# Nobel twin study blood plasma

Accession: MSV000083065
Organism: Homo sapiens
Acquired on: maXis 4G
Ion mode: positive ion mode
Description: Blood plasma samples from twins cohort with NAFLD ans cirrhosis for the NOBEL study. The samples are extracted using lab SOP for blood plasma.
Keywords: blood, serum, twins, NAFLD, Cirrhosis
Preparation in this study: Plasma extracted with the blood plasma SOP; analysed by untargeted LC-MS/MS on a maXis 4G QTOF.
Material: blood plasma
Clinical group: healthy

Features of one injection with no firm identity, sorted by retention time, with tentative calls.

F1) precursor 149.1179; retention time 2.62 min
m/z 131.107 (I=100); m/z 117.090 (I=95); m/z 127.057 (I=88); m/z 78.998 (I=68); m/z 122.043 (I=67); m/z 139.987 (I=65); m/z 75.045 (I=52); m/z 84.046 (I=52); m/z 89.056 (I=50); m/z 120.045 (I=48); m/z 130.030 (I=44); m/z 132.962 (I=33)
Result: Ion C7H17O3+, likely [M+H]+ of C7H16O3; structure open.

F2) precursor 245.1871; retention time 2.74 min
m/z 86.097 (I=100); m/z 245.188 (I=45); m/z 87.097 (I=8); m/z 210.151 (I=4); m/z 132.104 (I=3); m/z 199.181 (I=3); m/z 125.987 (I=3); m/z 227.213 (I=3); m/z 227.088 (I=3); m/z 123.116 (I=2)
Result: Ion C12H25N2O3+, likely [M+H]+ of C12H24N2O3; structure open. This scan alone may not settle the call. (p = 0.84).
Ranked candidates for C12H24N2O3 [M+H]+: 0.24 Leucylleucine, CC(C)CC(N)C(=O)NC(CC(C)C)C(=O)O; 0.09 H-Leu-Ile-OH, CCC(C)C(NC(=O)C(N)CC(C)C)C(=O)O; 0.04 H-Ile-Leu-OH, CCC(C)C(N)C(=O)NC(CC(C)C)C(=O)O; 0.63 not listed
Peak formulas, by exact mass: 245.188 precursor; 86.097 C5H12N+

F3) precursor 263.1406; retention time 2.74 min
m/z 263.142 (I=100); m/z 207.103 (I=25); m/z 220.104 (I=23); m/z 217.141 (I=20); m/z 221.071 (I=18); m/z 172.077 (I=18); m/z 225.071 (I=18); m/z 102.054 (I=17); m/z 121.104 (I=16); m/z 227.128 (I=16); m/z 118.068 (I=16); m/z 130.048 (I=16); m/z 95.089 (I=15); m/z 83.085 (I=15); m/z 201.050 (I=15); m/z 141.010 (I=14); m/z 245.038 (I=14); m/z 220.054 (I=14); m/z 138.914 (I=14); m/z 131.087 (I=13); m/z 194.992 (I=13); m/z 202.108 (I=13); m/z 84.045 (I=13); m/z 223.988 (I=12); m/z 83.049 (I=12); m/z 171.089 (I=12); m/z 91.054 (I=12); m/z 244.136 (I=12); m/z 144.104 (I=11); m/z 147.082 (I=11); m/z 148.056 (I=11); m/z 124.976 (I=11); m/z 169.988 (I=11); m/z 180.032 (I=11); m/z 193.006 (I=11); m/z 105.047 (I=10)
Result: Ion formula probably C14H19N2O3+. This scan alone may not settle the call. Much of the strong signal is not assigned to this ion.

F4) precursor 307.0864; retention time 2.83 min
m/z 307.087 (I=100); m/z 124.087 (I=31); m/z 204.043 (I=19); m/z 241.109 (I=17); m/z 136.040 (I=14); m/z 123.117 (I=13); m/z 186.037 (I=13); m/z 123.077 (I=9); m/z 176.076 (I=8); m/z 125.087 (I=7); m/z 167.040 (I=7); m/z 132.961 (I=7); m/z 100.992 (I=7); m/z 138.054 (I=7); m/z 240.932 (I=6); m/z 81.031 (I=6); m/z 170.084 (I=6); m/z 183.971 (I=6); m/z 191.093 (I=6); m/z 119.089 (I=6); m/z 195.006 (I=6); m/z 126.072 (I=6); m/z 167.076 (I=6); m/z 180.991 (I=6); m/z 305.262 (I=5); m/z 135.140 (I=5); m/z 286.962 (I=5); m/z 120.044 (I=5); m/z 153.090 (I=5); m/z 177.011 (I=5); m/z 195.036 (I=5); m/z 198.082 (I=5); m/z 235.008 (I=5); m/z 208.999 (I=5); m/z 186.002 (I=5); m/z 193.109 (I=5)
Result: Ion C13H15N4O3S+, likely [M+H]+ of C13H14N4O3S; structure open. This scan alone may not settle the call. (p = 0.91).
Ranked candidates for C13H14N4O3S [M+H]+: 0.15 Cc1cc(C)nc(NS(=O)(=O)c2ccc(NC=O)cc2)n1; 0.08 formylsulfamethin, Cc1cc(NS(=O)(=O)c2ccc(NC=O)cc2)nc(C)n1; 0.05 C=Nc1ccc(S(=O)(=O)Nc2nc(C)cc(C)n2)cc1O (in silico); 0.72 not listed
Peak formulas, by exact mass: 307.087 precursor; 241.109 C13H13N4O+; 204.043 C9H6N3O3+; 195.036 C9H9NO2S+•; 193.109 C9H13N4O+; 191.093 C9H11N4O+; 186.037 C11H8NS+; 170.084 C11H10N2+•; 167.040 C6H7N4S+; 153.090 C7H11N3O+•; 138.054 C5H6N4O+•; 136.040 C7H6NO2+; 124.087 C6H10N3+; 120.044 C5H4N4+•

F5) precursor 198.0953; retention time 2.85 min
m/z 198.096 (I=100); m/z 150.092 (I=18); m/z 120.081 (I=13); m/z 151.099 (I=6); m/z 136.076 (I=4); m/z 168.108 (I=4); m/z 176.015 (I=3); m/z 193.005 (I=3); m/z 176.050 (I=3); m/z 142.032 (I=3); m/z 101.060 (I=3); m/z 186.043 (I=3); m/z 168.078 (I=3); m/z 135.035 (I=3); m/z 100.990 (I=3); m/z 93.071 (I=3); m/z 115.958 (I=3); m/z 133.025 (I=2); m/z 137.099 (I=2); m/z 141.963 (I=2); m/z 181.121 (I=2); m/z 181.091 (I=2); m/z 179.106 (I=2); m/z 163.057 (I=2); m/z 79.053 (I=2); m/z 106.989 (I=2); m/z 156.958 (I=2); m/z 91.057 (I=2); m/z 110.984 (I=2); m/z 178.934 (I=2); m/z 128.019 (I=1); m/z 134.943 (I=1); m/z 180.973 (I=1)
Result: Ion formula probably C10H16NOS+.

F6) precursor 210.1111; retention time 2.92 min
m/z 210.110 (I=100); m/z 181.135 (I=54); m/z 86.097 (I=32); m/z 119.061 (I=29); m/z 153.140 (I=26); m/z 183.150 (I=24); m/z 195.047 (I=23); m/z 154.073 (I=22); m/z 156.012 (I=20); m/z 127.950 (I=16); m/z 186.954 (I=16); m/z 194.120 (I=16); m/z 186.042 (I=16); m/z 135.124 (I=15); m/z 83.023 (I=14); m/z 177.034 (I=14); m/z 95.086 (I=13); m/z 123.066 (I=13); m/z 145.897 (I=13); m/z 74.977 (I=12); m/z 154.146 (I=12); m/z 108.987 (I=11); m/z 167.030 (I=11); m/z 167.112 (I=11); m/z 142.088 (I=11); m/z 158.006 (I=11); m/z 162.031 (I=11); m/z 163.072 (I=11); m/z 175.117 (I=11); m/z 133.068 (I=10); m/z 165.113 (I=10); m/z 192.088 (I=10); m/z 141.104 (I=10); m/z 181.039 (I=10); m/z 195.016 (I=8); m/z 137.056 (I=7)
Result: Ion formula probably C9H17NNaO3+. Another ion of the same compound would help confirm this. Much of the strong signal is not assigned to this ion.

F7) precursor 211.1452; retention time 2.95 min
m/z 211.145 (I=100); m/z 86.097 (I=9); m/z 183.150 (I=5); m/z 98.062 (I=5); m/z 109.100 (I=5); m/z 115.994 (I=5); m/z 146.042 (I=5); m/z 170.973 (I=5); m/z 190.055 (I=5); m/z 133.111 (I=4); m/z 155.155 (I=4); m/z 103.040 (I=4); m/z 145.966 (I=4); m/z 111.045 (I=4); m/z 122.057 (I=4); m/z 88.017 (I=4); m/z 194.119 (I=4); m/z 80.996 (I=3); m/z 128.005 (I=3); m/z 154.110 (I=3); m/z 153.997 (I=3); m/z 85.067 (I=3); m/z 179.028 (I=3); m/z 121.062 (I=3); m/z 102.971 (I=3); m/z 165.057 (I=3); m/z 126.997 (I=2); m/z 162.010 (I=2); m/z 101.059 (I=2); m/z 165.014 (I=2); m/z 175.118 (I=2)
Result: Ion formula probably C11H19N2O2+.

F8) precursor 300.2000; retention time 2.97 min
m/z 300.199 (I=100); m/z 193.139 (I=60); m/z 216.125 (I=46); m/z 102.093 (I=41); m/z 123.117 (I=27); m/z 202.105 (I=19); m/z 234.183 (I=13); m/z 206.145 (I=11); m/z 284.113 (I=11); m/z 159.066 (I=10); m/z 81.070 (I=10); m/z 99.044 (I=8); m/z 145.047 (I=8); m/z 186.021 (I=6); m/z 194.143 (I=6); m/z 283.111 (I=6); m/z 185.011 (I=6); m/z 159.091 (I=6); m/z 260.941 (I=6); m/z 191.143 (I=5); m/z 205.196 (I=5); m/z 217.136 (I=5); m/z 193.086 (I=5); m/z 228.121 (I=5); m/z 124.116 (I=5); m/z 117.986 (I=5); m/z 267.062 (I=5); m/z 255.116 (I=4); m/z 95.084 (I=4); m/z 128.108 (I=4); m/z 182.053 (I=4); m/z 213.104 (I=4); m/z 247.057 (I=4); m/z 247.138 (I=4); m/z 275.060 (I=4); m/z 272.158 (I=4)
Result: Small ions: 128.108 C7H14NO+, 123.117 C9H15+, 102.093 C5H12NO+, 81.070 C6H9+.

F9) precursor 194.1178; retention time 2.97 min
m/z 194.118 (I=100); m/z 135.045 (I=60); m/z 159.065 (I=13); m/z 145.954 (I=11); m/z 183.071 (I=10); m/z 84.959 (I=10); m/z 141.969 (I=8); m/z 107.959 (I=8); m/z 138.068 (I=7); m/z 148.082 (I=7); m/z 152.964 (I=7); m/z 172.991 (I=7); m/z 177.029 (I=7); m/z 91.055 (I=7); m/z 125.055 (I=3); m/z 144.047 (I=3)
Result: Ion formula probably C11H16NO2+.

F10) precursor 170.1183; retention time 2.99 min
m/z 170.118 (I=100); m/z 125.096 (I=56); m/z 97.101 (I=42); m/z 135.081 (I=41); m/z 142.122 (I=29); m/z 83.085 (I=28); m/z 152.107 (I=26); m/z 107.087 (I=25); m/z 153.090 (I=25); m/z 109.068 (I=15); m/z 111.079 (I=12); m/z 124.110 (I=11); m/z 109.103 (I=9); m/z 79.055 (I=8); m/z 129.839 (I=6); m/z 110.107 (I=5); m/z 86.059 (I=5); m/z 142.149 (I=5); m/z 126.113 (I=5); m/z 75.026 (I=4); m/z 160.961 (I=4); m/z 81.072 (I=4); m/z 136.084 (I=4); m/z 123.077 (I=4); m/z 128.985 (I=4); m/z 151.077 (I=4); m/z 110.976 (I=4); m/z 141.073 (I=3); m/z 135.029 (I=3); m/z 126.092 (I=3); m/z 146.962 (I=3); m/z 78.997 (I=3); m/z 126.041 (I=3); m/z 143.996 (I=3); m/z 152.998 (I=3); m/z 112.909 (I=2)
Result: The ion is C9H16NO2+. This scan alone may not settle the call. (p = 0.98).
Peak formulas, by exact mass: 170.118 precursor; 152.107 C9H14NO+; 135.081 C9H11O+; 126.092 C7H12NO+; 125.096 C8H13O+; 107.087 C8H11+; 97.101 C7H13+; 83.085 C6H11+; 79.055 C6H7+

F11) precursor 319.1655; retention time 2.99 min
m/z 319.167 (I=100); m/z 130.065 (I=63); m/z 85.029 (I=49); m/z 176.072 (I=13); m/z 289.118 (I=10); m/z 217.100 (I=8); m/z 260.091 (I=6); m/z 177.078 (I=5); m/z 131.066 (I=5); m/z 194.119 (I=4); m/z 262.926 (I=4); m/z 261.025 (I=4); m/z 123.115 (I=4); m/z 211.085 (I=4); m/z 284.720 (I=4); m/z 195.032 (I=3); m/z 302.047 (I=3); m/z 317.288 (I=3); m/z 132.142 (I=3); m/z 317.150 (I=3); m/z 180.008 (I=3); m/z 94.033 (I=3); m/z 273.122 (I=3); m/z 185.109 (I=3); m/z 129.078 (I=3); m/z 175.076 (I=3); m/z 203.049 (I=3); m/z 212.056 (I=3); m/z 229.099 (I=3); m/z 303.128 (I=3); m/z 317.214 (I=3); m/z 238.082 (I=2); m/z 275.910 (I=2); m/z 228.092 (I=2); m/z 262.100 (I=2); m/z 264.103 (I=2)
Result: Tentatively C[N+](C)(C)CC(CC(=O)[O-])OC(=O)Cc1c[nH]c2ccccc12 (C17H22N2O4, [M+H]+). (p = 0.68).
Ranked candidates for C17H22N2O4 [M+H]+: 0.68 C[N+](C)(C)CC(CC(=O)[O-])OC(=O)Cc1c[nH]c2ccccc12; 0.32 not listed
Peak formulas, by exact mass: 319.167 precursor; 289.118 C15H17N2O4+; 229.099 C13H13N2O2+; 194.119 C11H16NO2+; 185.109 C12H13N2+; 176.072 C10H10NO2+; 175.076 C11H11O2+; 130.065 C9H8N+; 85.029 C4H5O2+

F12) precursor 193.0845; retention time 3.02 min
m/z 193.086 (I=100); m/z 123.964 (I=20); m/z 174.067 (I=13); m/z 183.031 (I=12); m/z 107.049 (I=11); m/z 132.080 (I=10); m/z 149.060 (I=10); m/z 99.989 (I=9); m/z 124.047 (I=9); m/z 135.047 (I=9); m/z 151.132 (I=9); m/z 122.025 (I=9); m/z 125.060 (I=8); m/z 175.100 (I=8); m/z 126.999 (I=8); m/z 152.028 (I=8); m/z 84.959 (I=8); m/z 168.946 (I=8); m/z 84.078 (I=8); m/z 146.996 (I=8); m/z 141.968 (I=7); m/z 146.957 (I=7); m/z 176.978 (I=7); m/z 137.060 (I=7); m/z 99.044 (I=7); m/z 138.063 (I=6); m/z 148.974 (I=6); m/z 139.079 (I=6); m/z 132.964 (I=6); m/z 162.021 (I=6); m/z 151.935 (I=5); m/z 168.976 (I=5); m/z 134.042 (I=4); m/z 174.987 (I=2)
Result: The ion is C9H14NaO3+. Another ion of the same compound would help confirm this.

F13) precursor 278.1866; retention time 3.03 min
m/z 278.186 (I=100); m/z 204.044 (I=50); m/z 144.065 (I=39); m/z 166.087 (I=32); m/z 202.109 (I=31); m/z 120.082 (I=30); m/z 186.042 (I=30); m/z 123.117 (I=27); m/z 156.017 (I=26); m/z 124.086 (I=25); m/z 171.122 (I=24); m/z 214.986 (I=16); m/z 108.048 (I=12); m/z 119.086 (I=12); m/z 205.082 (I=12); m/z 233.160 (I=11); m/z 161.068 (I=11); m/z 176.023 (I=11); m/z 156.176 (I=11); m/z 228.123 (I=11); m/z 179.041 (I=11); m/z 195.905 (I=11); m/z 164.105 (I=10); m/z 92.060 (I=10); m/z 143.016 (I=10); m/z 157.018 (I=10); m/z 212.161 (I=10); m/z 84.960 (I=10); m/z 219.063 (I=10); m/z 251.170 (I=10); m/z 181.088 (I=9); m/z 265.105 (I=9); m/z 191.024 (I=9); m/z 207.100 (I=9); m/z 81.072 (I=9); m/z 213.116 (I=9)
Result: Small ions: 123.117 C9H15+, 120.082 C8H10N+, 119.086 C9H11+. Commonly read as 120.082 (phenylalanine immonium), though other structures fit.

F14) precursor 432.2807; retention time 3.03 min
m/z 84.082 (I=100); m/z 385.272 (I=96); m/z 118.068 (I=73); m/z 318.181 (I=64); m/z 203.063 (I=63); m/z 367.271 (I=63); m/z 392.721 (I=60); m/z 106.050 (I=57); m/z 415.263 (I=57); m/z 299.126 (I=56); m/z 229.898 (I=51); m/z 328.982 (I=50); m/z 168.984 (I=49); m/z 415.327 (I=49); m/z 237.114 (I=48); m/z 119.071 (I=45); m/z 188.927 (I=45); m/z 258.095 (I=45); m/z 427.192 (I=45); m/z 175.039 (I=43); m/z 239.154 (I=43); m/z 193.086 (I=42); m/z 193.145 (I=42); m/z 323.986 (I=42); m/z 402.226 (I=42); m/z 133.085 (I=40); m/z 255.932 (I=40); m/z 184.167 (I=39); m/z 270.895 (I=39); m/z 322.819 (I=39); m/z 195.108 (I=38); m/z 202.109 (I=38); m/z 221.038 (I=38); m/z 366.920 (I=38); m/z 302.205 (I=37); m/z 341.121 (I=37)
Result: The ion is C18H42NO10+. This scan alone may not settle the call. Much of the strong signal is not assigned to this ion.

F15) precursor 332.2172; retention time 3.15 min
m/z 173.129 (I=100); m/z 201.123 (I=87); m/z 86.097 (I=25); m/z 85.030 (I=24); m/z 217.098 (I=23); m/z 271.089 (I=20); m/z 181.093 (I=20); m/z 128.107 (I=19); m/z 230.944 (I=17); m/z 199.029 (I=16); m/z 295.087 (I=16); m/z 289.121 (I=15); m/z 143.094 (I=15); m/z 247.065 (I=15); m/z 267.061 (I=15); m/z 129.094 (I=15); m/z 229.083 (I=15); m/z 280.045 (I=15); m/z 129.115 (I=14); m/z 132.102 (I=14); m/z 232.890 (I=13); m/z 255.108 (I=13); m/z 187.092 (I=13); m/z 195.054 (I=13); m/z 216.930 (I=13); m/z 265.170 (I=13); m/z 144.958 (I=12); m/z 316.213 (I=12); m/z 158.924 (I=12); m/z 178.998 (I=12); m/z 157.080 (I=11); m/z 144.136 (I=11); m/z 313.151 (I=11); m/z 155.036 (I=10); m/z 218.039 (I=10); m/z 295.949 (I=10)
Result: Ion formula probably C15H30N3O5+. This scan alone may not settle the call.
